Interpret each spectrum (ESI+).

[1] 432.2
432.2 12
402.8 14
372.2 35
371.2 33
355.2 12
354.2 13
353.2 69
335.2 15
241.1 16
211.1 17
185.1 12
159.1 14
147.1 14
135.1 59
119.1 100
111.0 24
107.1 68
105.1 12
[M+Na]+ of C23H36O6; a weak lead is Mevinic acid, CCC(C)C(=O)OC1CCC=C2C=CC(C)C(CCC(O)CC(O)CC(=O)O)C21 or something close to it. What was isolated is the M+1 isotope of that ion. RT = 214 s

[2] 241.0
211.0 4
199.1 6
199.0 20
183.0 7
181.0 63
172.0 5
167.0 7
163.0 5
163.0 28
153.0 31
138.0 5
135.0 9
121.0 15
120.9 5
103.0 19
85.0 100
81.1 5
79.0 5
Reads as inorganic or metal-containing ion. A better scan would help confirm this. RT = 166 s

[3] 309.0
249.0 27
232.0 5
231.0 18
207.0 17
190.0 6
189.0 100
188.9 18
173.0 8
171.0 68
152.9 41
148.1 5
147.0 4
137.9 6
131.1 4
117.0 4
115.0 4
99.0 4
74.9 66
Reads as inorganic or metal-containing ion. RT = 174 s

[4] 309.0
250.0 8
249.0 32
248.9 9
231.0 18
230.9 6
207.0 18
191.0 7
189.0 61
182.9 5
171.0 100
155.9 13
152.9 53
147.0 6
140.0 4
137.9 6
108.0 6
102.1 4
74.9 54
Reads as inorganic or metal-containing ion. RT = 153 s

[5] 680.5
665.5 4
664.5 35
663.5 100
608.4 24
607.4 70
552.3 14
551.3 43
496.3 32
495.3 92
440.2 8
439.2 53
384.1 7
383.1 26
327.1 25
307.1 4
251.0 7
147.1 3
Likely Tris(2,4-di-tert-butylphenyl)phosphate, CC(C)(C)c1ccc(OP(=O)(Oc2ccc(C(C)(C)C)cc2C(C)(C)C)Oc2ccc(C(C)(C)C)cc2C(C)(C)C)c(C(C)(C)C)c1 (C42H63O4P, [M+NH4]+). RT = 414 s.
Ranked candidates for C42H63O4P [M+NH4]+: Tris(2,4-di-tert-butylphenyl)phosphate, CC(C)(C)c1ccc(OP(=O)(Oc2ccc(C(C)(C)C)cc2C(C)(C)C)Oc2ccc(C(C)(C)C)cc2C(C)(C)C)c(C(C)(C)C)c1 (0.85); something else (0.15)

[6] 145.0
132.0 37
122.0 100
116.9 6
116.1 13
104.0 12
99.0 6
Probably not a sample metabolite as such: chromium adduct ion, CrC2H7NO3+. RT = 331 s

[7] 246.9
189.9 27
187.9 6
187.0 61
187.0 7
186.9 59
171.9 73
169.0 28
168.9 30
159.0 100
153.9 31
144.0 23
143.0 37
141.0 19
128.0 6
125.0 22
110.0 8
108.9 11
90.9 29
Reads as inorganic or metal-containing ion. A better scan would help confirm this. RT = 190 s

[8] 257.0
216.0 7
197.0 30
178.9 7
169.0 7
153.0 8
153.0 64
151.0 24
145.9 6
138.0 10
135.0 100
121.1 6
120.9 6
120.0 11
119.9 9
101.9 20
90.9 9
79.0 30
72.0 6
Reads as inorganic or metal-containing ion. RT = 143 s

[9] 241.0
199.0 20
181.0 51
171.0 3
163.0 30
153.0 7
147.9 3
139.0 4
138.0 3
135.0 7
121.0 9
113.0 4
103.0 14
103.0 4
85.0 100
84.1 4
Reads as inorganic or metal-containing ion. RT = 37 s

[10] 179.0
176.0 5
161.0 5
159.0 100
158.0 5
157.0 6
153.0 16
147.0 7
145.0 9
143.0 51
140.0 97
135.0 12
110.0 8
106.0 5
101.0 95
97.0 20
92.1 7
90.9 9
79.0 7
Best ion formula, uncertain: C4H12NaO2S2+. A better scan would help confirm this. RT = 82 s

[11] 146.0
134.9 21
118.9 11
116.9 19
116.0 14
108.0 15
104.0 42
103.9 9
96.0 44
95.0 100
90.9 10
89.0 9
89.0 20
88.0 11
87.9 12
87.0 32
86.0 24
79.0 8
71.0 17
Reads as inorganic or metal-containing ion. A better scan would help confirm this. RT = 61 s

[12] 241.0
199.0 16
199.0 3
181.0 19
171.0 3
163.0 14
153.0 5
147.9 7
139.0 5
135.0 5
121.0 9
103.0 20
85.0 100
Reads as inorganic or metal-containing ion. RT = 72 s

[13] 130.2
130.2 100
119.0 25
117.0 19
Best ion formula, uncertain: C8H20N+. RT = 393 s

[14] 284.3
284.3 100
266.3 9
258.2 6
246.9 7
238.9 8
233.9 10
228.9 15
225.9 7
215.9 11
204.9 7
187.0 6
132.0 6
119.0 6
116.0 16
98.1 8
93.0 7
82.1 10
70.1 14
Best ion formula, uncertain: C18H38NO+. A better scan would help confirm this. RT = 317 s

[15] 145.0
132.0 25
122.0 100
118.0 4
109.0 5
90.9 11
Best ion formula, uncertain: C5H2N2NaS+. RT = 374 s

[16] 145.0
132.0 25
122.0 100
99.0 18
Best ion formula, uncertain: C5H2N2NaS+. A better scan would help confirm this. RT = 373 s

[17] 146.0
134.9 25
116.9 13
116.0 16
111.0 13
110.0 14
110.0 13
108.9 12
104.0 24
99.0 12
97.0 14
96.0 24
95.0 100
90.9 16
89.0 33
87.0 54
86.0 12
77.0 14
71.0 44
Reads as inorganic or metal-containing ion. A better scan would help confirm this. RT = 184 s

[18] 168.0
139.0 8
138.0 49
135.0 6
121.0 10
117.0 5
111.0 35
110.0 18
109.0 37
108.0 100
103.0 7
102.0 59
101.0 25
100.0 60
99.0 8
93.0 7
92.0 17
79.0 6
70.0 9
Probably not a sample metabolite as such: magnesium adduct ion, MgC5H8N2OS+. RT = 121 s

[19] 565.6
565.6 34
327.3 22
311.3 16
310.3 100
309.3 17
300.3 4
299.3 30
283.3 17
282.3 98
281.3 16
Likely N-[2-(hexadecanoylamino)ethyl]octadecanamide, CCCCCCCCCCCCCCCCCC(=O)NCCNC(=O)CCCCCCCCCCCCCCC or a close isomer (C36H72N2O2, [M+H]+). Likely class: Fatty Acyls. RT = 340 s.
Ranked candidates for C36H72N2O2 [M+H]+: N-[2-(hexadecanoylamino)ethyl]octadecanamide, CCCCCCCCCCCCCCCCCC(=O)NCCNC(=O)CCCCCCCCCCCCCCC (0.73); something else (0.27)

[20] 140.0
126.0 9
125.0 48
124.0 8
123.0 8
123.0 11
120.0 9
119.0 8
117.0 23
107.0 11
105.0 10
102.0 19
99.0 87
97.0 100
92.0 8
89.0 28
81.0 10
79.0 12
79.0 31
Best ion formula, uncertain: C2H7NO4P+. A better scan would help confirm this. RT = 32 s

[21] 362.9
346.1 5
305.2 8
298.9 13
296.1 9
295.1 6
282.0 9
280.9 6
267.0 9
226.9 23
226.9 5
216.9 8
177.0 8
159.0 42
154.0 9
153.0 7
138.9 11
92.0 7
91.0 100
Probably not a sample metabolite as such: salt cluster ion, C2H9O10SNa6+. RT = 407 s

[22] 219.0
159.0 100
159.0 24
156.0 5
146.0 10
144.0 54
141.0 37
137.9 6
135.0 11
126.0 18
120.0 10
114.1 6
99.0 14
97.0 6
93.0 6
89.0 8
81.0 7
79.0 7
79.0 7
Reads as inorganic or metal-containing ion. A better scan would help confirm this. RT = 71 s

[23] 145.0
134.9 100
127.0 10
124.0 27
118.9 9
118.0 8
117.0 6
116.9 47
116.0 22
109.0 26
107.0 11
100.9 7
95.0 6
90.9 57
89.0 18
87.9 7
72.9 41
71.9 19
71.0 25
Reads as inorganic or metal-containing ion. RT = 31 s

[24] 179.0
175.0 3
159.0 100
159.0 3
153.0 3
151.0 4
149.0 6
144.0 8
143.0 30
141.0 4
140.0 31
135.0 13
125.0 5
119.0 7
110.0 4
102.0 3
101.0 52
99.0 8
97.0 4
Reads as inorganic or metal-containing ion. A better scan would help confirm this. RT = 50 s

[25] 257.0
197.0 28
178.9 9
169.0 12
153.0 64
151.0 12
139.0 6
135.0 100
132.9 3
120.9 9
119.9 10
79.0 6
Reads as inorganic or metal-containing ion. RT = 100 s

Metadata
Acquired on: Maxis II HD Bruker q-TOF
Sample metadata: run type: standard
Data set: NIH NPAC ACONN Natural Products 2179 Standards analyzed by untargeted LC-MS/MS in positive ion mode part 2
